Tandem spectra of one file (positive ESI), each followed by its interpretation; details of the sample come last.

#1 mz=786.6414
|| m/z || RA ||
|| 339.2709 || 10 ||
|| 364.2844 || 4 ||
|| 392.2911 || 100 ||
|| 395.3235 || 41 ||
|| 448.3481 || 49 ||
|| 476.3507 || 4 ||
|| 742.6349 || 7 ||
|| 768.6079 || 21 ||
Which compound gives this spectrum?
Composition C45H89NO7P+; not identified further. This scan alone may not settle the call. Retention 1504 s.

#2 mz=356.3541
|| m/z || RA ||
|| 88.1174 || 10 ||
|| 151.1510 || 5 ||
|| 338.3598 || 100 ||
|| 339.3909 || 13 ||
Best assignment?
Composition C22H46NO2+; not identified further. Some main peaks are unassigned, so the spectrum may be mixed. Retention 1496 s.

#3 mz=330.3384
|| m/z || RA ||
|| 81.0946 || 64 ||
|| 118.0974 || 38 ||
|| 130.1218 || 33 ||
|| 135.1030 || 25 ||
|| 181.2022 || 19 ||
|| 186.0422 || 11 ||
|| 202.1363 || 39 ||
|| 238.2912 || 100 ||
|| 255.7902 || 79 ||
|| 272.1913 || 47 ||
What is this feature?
Tentative composition C20H44NO2+. Some main peaks are unassigned, so the spectrum may be mixed. Retention 1502 s.

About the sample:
Organism or sample type: Homo sapiens
Mass spectrometer: LTQ Orbitrap Velos
Preparation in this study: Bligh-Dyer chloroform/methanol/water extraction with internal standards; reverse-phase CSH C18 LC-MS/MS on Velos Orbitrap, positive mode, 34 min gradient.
Sample: strain: HEK293T; material: cells; time: 48 h
Dataset: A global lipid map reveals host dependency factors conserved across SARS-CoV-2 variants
